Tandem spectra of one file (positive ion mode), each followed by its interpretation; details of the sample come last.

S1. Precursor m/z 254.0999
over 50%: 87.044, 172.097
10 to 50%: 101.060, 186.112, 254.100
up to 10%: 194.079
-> [M+Na]+ of C10H17NO5; best candidate, uncertain: 2-[acetyl(2-acetyloxyethyl)amino]ethyl acetate, CC(=O)OCCN(CCOC(C)=O)C(C)=O. Class: Carboxylic acids and derivatives. Eluted at 242 s.
Chance of each structure for C10H17NO5 [M+Na]+: 2-[acetyl(2-acetyloxyethyl)amino]ethyl acetate, CC(=O)OCCN(CCOC(C)=O)C(C)=O 65%; none of these 35%
Assigned peaks: 87.044 C4H7O2+; 101.060 C5H9O2+; 172.097 C8H14NO3+ loss of C2H3NaO2; 186.112 C9H16NO3+ loss of CHNaO2; 194.079 C8H13NNaO3+ loss of C2H4O2; 254.100 C10H17NNaO5+ precursor

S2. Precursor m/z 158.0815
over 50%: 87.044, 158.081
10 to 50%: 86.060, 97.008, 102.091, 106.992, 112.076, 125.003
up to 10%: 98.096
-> Ion formula probably C7H12NO3+. Eluted at 246 s.
Assigned peaks: 86.060 C4H8NO+ loss of C3H4O2; 87.044 C4H7O2+ loss of C3H5NO; 102.091 C5H12NO+ loss of C2O2; 112.076 C6H10NO+ loss of CH2O2; 158.081 C7H12NO3+ precursor

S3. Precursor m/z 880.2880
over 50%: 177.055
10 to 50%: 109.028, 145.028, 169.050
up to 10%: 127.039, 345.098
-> [M+NH4]+ of C40H46O21; a weak lead is COc1cc(C=CC(=O)OCC2OC(COC(C)=O)(OC3OC(COC(C)=O)C(O)C(OC(C)=O)C3OC(C)=O)C(OC(=O)C=Cc3ccc(O)c(OC)c3)C2O)ccc1O or something close to it. Class: Carboxylic acids and derivatives. Eluted at 248 s.
Chance of each structure for C40H46O21 [M+NH4]+: COc1cc(C=CC(=O)OCC2OC(COC(C)=O)(OC3OC(COC(C)=O)C(OC(C)=O)C(O)C3OC(C)=O)C(OC(=O)C=Cc3ccc(O)c(OC)c3)C2O)ccc1O 30%; COc1cc(C=CC(=O)OCC2OC(COC(C)=O)(OC3OC(COC(C)=O)C(O)C(OC(C)=O)C3OC(C)=O)C(OC(=O)C=Cc3ccc(O)c(OC)c3)C2O)ccc1O 19%; COc1cc(C=CC(=O)OCC2OC(COC(C)=O)(OC3OC(COC(C)=O)C(OC(C)=O)C(OC(C)=O)C3O)C(OC(=O)C=Cc3ccc(O)c(OC)c3)C2O)ccc1O 9%; none of these 42%
Assigned peaks: 109.028 C6H5O2+; 127.039 C6H7O3+; 145.028 C9H5O2+; 169.050 C8H9O4+; 177.055 C10H9O3+; 345.098 C18H17O7+

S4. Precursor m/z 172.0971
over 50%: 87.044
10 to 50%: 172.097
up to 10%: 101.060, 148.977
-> Ion formula C8H14NO3+; adduct and structure open. A better scan would help confirm this. Eluted at 265 s.
Assigned peaks: 87.044 C4H7O2+ loss of C4H7NO; 172.097 C8H14NO3+ precursor

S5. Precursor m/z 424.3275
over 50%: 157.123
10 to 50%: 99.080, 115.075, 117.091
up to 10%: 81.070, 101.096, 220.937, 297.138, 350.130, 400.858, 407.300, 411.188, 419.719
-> [M+NH4]+ of C21H42O7; best candidate, uncertain: C=CCOCC(C)OCC(C)OCC(C)OCC(C)OCC(C)OCC(C)O. Class: Organooxygen compounds. Eluted at 269 s.
Chance of each structure for C21H42O7 [M+NH4]+: C=CCOCC(C)OCC(C)OCC(C)OCC(C)OCC(C)OCC(C)O 61%; none of these 39%
Assigned peaks: 81.070 C6H9+; 99.080 C6H11O+; 101.096 C6H13O+; 115.075 C6H11O2+; 117.091 C6H13O2+; 157.123 C9H17O2+; 407.300 C21H43O7+ loss of NH3

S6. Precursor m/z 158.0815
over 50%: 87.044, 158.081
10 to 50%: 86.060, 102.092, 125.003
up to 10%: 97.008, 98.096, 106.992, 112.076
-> Ion formula probably C7H12NO3+. Eluted at 269 s.
Assigned peaks: 86.060 C4H8NO+ loss of C3H4O2; 87.044 C4H7O2+ loss of C3H5NO; 102.092 C5H12NO+ loss of C2O2; 112.076 C6H10NO+ loss of CH2O2; 158.081 C7H12NO3+ precursor

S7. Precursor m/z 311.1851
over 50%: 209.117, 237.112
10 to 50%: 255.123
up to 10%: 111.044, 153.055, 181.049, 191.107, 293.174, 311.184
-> Ion C17H27O5+, likely [M+H]+ of C17H26O5; structure open. Eluted at 272 s.
Assigned peaks: 111.044 C6H7O2+; 153.055 C8H9O3+; 181.049 C9H9O4+; 191.107 C12H15O2+; 209.117 C12H17O3+; 237.112 C13H17O4+ loss of C4H10O; 255.123 C13H19O5+ loss of C4H8; 293.174 C17H25O4+ loss of H2O; 311.184 C17H27O5+ precursor

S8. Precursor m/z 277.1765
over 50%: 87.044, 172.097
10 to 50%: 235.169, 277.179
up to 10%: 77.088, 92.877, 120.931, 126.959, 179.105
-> Ion C12H25N2O5+, likely [M+H]+ of C12H24N2O5; structure open. A better scan would help confirm this. Eluted at 277 s.
Assigned peaks: 87.044 C4H7O2+; 172.097 C8H14NO3+; 277.179 C12H25N2O5+ precursor

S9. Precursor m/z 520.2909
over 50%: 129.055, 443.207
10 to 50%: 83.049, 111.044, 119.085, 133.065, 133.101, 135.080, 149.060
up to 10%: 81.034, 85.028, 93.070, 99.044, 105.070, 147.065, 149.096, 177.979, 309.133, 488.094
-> Ion C28H42NO8+, likely [M+NH4]+ of C28H38O8; structure open. Eluted at 278 s.
Assigned peaks: 81.034 C5H5O+; 83.049 C5H7O+; 93.070 C7H9+; 105.070 C8H9+; 111.044 C6H7O2+; 119.085 C9H11+; 129.055 C6H9O3+; 133.065 C9H9O+; 133.101 C10H13+; 135.080 C9H11O+; 149.060 C9H9O2+; 309.133 C16H21O6+; 443.207 C25H31O7+ loss of C3H11NO

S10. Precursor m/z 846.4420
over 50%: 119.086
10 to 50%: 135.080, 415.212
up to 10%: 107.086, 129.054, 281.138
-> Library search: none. Formula: undetermined. Small ions: 135.080 C9H11O+, 119.086 C9H11+, 107.086 C8H11+. Eluted at 291 s.

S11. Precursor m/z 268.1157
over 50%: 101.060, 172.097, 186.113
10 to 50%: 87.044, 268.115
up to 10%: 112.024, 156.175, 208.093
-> Ion formula probably C11H19NNaO5+. This ion alone may not settle the call. Eluted at 299 s.
Assigned peaks: 87.044 C4H7O2+; 101.060 C5H9O2+; 112.024 CH6NO5+; 172.097 C8H14NO3+ loss of C3H5NaO2; 186.113 C9H16NO3+ loss of C2H3NaO2; 268.115 C11H19NNaO5+ precursor

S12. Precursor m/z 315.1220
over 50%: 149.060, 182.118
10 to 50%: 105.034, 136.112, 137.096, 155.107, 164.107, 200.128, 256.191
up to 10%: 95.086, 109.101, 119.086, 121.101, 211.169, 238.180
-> [M+H]+ of C18H18O5, probably Diethylene glycol dibenzoate, O=C(OCCOCCOC(=O)c1ccccc1)c1ccccc1. Some main peaks are unassigned, so the spectrum may be mixed. Eluted at 300 s.

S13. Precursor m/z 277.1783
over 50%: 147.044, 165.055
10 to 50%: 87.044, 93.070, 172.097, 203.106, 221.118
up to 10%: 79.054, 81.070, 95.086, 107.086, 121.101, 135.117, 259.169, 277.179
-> [M+H]+ of C17H24O3; best candidate, uncertain: 3,5-Di-tert-butyl-4-hydroxycinnamic acid, (E)-, CC(C)(C)c1cc(C=CC(=O)O)cc(C(C)(C)C)c1O. Class: Cinnamic acids and derivatives. Eluted at 304 s.
Chance of each structure for C17H24O3 [M+H]+: 3,5-Di-tert-butyl-4-hydroxycinnamic acid, (E)-, CC(C)(C)c1cc(C=CC(=O)O)cc(C(C)(C)C)c1O 70%; none of these 30%
Assigned peaks: 79.054 C6H7+; 81.070 C6H9+; 87.044 C4H7O2+; 93.070 C7H9+; 95.086 C7H11+; 107.086 C8H11+; 121.101 C9H13+; 135.117 C10H15+; 147.044 C9H7O2+; 165.055 C9H9O3+; 203.106 C13H15O2+ loss of C4H10O; 221.118 C13H17O3+ loss of C4H8; 259.169 C17H23O2+ loss of H2O; 277.179 C17H25O3+ precursor

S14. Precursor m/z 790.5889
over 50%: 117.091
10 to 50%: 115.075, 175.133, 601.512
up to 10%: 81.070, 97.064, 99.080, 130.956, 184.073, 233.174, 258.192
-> [M+NH4]+ of C39H80O14, probably CC(O)COC(C)COC(C)COC(C)COC(C)COC(C)COC(C)COC(C)COC(C)COC(C)COC(C)COC(C)COC(C)CO. Class: Organooxygen compounds. Eluted at 305 s.
Chance of each structure for C39H80O14 [M+NH4]+: CC(O)COC(C)COC(C)COC(C)COC(C)COC(C)COC(C)COC(C)COC(C)COC(C)COC(C)COC(C)COC(C)CO 74%; none of these 26%
Assigned peaks: 81.070 C6H9+; 97.064 C6H9O+; 99.080 C6H11O+; 115.075 C6H11O2+; 117.091 C6H13O2+; 175.133 C9H19O3+; 233.174 C12H25O4+

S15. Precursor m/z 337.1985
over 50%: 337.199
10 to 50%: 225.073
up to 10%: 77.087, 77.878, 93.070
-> Ion formula probably C17H30NaO5+. Eluted at 305 s.
Assigned peaks: 93.070 C7H9+; 225.073 C9H14NaO5+; 337.199 C17H30NaO5+ precursor

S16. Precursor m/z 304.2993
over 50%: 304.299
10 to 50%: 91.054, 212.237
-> [M]+ of C21H38N: Benzododecinium, CCCCCCCCCCCC[N+](C)(C)Cc1ccccc1, or an isomer much like it. Class: Benzene and substituted derivatives. Eluted at 307 s.
Chance of each structure for C21H38N [M]+: Benzododecinium, CCCCCCCCCCCC[N+](C)(C)Cc1ccccc1 97%; none of these 3%
Assigned peaks: 91.054 C7H7+; 212.237 C14H30N+ loss of C7H8; 304.299 C21H38N+ precursor

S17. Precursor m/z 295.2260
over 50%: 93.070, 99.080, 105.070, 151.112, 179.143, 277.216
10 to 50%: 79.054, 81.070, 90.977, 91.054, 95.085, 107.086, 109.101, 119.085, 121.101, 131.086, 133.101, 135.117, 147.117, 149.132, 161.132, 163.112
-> A weak lead: FA 18:3;O, C18H30O3, [M+H]+. Eluted at 316 s.
Assigned peaks: 79.054 C6H7+; 81.070 C6H9+; 91.054 C7H7+; 93.070 C7H9+; 95.085 C7H11+; 99.080 C6H11O+; 105.070 C8H9+; 107.086 C8H11+; 109.101 C8H13+; 119.085 C9H11+; 121.101 C9H13+; 131.086 C10H11+; 133.101 C10H13+; 135.117 C10H15+; 147.117 C11H15+; 149.132 C11H17+; 151.112 C10H15O+; 161.132 C12H17+; 163.112 C11H15O+; 179.143 C12H19O+; 277.216 C18H29O2+ loss of H2O

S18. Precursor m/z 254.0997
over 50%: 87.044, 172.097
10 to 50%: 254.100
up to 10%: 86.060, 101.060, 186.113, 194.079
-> [M+Na]+ of C10H17NO5; best candidate, uncertain: 2-[acetyl(2-acetyloxyethyl)amino]ethyl acetate, CC(=O)OCCN(CCOC(C)=O)C(C)=O. Class: Carboxylic acids and derivatives. Eluted at 316 s.
Chance of each structure for C10H17NO5 [M+Na]+: 2-[acetyl(2-acetyloxyethyl)amino]ethyl acetate, CC(=O)OCCN(CCOC(C)=O)C(C)=O 65%; none of these 35%
Assigned peaks: 87.044 C4H7O2+; 101.060 C5H9O2+; 172.097 C8H14NO3+ loss of C2H3NaO2; 186.113 C9H16NO3+ loss of CHNaO2; 194.079 C8H13NNaO3+ loss of C2H4O2; 254.100 C10H17NNaO5+ precursor

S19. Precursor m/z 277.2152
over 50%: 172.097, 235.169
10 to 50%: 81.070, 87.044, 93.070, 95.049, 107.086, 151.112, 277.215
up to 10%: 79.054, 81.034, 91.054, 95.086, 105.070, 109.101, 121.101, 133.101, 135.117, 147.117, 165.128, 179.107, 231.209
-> Ion formula probably C18H29O2+. Eluted at 316 s.
Assigned peaks: 79.054 C6H7+; 81.034 C5H5O+; 81.070 C6H9+; 87.044 C4H7O2+; 91.054 C7H7+; 93.070 C7H9+; 95.049 C6H7O+; 95.086 C7H11+; 105.070 C8H9+; 107.086 C8H11+; 121.101 C9H13+; 133.101 C10H13+; 135.117 C10H15+; 147.117 C11H15+; 151.112 C10H15O+; 165.128 C11H17O+; 179.107 C11H15O2+ loss of C7H14; 235.169 C15H23O2+ loss of C3H6; 277.215 C18H29O2+ precursor

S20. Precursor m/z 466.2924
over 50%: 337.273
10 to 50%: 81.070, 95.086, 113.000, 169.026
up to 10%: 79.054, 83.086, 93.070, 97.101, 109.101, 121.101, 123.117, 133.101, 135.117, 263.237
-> [M+NH4]+ of C22H41O7P; a weak lead is CCCCCC=CCC=CCCCCCCCC(=O)OCC(O)COP(=O)(O)OC or something close to it. Class: Glycerophospholipids. Eluted at 318 s.
Chance of each structure for C22H41O7P [M+NH4]+: CCCCCC=CCC=CCCCCCCCC(=O)OCC(O)COP(=O)(O)OC 52%; CCCCCC=CCC=CCCCCCCCC(=O)OC(CO)COP(=O)(O)OC (in silico) 4%; none of these 44%
Assigned peaks: 81.070 C6H9+; 83.086 C6H11+; 95.086 C7H11+; 97.101 C7H13+; 109.101 C8H13+; 113.000 CH6O4P+; 123.117 C9H15+; 169.026 C4H10O5P+; 337.273 C21H37O3+

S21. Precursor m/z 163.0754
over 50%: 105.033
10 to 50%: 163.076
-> Ion C10H11O2+, likely [M+H]+ of C10H10O2; structure open. A better scan would help confirm this. Eluted at 319 s.
Chance of each structure for C10H10O2 [M+H]+: Benzoylacetone, CC(=O)CC(=O)c1ccccc1 30%; Allyl benzoate, C=CCOC(=O)c1ccccc1 19%; 1-(7-methoxycyclohepta-1,3,4,6-tetraen-1-yl)ethanone, COC1=CC=C=CC=C1C(C)=O 7%; none of these 44%
Assigned peaks: 105.033 C7H5O+ loss of C3H6O; 163.076 C10H11O2+ precursor

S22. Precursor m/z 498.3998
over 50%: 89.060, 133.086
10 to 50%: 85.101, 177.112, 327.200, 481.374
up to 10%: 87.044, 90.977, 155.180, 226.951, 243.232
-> [M+NH4]+ of C25H52O8; a weak lead is CCCCCCCCCCCOCCOCCOCCOCCOCCOCCOCCO or something close to it. Class: Organooxygen compounds. Eluted at 321 s.
Chance of each structure for C25H52O8 [M+NH4]+: CCCCCCCCCCCOCCOCCOCCOCCOCCOCCOCCO 55%; none of these 45%
Assigned peaks: 85.101 C6H13+; 87.044 C4H7O2+; 89.060 C4H9O2+; 133.086 C6H13O3+; 177.112 C8H17O4+; 243.232 C15H31O2+; 327.200 C14H31O8+; 481.374 C25H53O8+ loss of NH3

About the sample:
MS platform: Q-Exactive
Run type: blank
Data set: Corn Time Laps II
